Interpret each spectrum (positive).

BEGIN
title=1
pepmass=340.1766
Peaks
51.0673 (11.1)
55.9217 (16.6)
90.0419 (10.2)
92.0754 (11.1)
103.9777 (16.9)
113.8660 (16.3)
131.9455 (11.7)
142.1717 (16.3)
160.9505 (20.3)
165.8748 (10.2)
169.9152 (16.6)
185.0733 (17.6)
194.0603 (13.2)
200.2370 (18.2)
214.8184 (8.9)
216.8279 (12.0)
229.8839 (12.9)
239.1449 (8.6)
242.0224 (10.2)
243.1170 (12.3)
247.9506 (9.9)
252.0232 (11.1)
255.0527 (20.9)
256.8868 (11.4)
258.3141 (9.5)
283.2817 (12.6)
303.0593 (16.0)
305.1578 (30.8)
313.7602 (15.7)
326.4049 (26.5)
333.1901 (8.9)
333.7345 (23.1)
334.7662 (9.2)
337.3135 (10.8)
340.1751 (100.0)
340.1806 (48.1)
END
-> Likely multiply charged ion. Another ion of the same compound would help confirm this. Eluted at 3.5 min. CE 15.

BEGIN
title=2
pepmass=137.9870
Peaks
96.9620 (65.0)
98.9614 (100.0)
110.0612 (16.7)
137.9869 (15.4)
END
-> Likely inorganic or metal-containing ion. A better scan would help confirm this. Eluted at 3.3 min. CE 15.

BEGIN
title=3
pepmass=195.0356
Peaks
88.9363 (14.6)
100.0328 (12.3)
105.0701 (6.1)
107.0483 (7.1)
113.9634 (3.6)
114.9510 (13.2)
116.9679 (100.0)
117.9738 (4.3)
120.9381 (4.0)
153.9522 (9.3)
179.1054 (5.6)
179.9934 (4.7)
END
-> Likely inorganic or metal-containing ion. Eluted at 2.1 min. CE 15.

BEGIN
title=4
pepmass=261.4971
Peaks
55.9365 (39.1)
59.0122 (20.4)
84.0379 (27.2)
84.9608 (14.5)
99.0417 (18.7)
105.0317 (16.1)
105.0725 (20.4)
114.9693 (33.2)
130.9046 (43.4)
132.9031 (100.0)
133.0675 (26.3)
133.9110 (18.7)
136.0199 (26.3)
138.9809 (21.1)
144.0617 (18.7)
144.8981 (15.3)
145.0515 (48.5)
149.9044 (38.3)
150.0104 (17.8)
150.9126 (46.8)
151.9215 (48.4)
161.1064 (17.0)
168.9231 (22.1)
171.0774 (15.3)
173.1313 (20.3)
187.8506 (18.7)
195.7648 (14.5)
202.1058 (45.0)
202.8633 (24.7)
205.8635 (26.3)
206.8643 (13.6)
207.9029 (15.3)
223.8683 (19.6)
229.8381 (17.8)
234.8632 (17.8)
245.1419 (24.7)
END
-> Likely multiply charged ion. Another ion of the same compound would help confirm this. Eluted at 2.7 min. CE 15.

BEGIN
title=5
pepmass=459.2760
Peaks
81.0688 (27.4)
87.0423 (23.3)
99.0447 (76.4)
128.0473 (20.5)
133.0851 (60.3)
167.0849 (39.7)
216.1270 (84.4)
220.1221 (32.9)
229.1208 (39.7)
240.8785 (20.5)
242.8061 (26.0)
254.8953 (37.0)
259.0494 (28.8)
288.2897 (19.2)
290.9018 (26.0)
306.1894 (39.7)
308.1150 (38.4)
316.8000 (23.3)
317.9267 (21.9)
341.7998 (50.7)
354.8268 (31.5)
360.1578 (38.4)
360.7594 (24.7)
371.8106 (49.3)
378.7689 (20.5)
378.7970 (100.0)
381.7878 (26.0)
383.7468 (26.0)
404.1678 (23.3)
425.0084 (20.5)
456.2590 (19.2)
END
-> Best ion formula, uncertain: C20H43O11+. Possibly formed in the source. Much of the strong signal is not assigned to this ion. Eluted at 2.7 min. CE 15.

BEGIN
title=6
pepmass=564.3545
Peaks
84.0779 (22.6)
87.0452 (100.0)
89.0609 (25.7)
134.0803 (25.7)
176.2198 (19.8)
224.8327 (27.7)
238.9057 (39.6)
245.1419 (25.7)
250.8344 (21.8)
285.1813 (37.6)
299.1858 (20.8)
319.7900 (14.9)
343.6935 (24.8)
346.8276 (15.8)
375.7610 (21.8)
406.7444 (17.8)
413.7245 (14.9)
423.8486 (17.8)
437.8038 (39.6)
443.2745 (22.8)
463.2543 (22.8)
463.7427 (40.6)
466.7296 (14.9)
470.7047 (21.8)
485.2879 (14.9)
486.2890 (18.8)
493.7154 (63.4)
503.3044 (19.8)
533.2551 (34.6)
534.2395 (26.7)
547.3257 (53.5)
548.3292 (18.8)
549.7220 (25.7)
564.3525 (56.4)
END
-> No confident formula. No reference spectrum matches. Eluted at 3.0 min. CE 15.

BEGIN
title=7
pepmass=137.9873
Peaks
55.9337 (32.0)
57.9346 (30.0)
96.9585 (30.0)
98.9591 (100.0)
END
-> Likely inorganic or metal-containing ion. A better scan would help confirm this. Eluted at 3.2 min. CE 15.

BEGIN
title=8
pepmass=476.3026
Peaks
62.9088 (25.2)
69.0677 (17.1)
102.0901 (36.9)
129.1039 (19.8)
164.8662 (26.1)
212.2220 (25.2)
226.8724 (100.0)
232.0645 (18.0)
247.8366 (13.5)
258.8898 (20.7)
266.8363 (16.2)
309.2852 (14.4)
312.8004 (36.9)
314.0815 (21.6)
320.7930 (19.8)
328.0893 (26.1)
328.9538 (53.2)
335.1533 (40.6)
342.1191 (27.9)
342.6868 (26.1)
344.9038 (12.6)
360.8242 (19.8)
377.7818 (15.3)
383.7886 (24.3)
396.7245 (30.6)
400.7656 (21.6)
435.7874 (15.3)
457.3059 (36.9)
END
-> Best ion formula, uncertain: C20H46NO11+. A better scan would help confirm this. Much of the strong signal is not assigned to this ion. Eluted at 2.7 min. CE 15.

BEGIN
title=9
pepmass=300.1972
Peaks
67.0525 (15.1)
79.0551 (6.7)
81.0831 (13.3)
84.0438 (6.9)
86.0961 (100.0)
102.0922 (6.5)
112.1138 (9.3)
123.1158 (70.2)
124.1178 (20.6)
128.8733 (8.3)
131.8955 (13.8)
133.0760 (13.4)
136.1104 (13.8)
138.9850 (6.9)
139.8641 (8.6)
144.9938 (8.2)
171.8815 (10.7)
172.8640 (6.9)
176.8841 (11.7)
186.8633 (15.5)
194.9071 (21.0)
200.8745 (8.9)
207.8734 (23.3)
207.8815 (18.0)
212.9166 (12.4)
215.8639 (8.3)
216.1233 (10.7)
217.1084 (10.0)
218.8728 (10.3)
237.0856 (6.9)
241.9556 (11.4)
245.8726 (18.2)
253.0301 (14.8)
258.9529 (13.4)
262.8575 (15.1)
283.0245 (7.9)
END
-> Likely multiply charged ion. Another ion of the same compound would help confirm this. Eluted at 2.3 min. CE 15.

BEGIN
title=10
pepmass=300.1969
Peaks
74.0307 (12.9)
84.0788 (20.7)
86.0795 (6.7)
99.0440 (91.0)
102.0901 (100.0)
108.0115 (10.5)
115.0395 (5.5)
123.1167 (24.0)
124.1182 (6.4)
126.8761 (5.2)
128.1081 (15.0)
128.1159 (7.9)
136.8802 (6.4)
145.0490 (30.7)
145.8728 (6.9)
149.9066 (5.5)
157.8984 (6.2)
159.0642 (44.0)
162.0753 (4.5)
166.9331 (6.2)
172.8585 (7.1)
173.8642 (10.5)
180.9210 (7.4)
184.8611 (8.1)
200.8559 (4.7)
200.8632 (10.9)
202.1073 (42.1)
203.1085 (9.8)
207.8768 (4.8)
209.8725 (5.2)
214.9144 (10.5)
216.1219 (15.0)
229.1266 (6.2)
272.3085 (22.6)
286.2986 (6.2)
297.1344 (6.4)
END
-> Likely multiply charged ion. Another ion of the same compound would help confirm this. Eluted at 2.1 min. CE 15.

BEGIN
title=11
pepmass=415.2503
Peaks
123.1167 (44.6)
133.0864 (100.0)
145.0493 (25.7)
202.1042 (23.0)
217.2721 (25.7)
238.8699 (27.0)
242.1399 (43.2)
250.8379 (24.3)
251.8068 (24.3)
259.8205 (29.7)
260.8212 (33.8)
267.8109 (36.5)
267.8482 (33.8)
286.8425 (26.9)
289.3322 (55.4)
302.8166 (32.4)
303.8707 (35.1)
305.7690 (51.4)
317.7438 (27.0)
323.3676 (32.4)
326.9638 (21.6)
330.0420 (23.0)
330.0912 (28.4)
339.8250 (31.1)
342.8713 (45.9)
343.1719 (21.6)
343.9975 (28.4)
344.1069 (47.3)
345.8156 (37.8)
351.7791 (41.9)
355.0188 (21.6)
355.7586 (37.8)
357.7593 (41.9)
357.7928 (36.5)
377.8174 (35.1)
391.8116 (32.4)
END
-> Composition C18H39O10+; not identified further. A better scan would help confirm this. Much of the strong signal is not assigned to this ion. Eluted at 2.6 min. CE 15.

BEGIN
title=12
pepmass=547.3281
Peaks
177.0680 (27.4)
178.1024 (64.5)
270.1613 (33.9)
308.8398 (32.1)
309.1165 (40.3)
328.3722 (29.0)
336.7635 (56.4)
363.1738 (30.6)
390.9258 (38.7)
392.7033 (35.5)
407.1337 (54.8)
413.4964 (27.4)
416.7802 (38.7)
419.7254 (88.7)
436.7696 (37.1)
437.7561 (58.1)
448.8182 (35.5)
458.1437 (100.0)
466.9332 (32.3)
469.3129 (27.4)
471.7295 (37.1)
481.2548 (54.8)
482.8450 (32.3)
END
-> Best ion formula, uncertain: C24H51O13+. A better scan would help confirm this. Much of the strong signal is not assigned to this ion. Eluted at 3.0 min. CE 15.

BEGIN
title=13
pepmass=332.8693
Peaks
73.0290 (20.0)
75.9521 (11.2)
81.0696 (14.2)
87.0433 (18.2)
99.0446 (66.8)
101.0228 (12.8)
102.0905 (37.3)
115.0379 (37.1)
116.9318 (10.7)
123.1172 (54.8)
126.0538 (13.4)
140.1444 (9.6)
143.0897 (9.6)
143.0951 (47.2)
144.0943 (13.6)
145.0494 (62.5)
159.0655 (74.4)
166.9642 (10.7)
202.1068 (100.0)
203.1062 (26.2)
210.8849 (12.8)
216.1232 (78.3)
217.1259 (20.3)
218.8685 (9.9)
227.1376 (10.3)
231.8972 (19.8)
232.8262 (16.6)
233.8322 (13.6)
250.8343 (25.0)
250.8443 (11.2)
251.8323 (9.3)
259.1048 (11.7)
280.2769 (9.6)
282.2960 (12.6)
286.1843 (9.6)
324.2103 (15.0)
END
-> No confident formula. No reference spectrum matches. The spectrum may be mixed. Eluted at 2.7 min. CE 15.

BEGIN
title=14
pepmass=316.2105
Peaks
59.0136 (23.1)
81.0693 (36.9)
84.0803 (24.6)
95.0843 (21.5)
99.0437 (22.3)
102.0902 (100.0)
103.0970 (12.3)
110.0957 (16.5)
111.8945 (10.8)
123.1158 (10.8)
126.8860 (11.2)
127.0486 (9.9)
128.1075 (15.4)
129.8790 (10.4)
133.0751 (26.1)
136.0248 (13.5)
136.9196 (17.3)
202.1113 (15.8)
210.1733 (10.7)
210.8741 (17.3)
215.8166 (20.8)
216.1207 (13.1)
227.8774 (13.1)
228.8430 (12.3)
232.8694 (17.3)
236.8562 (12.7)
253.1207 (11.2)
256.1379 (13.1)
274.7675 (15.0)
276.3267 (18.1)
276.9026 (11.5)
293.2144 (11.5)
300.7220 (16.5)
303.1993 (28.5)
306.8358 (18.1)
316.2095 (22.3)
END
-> Best ion formula, uncertain: C16H30NO5+. A better scan would help confirm this. Much of the strong signal is not assigned to this ion. Eluted at 2.3 min. CE 15.

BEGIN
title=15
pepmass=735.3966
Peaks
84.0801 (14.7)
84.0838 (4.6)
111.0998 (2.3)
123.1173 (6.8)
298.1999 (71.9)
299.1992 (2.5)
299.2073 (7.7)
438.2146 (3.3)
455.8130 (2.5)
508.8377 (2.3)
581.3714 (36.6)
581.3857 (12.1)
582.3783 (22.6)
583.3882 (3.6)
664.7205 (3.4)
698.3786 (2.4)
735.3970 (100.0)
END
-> No confident formula. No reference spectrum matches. Eluted at 2.8 min. CE 15.

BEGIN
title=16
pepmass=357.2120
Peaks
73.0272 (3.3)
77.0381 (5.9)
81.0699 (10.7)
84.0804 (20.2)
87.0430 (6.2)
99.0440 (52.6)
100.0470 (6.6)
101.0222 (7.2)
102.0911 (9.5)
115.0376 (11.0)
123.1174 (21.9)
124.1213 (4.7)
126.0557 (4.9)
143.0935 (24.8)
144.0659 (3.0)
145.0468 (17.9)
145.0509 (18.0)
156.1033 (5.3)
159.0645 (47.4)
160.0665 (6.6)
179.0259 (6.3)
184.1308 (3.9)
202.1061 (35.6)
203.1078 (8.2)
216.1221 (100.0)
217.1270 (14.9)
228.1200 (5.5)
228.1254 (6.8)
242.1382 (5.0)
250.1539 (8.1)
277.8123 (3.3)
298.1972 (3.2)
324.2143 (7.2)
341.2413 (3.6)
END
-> Probably not a sample metabolite as such: magnesium adduct ion, MgC17H34N2O2Cl+. Eluted at 2.8 min. CE 15.

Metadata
Acquired on: Waters SYNAPT G2-S
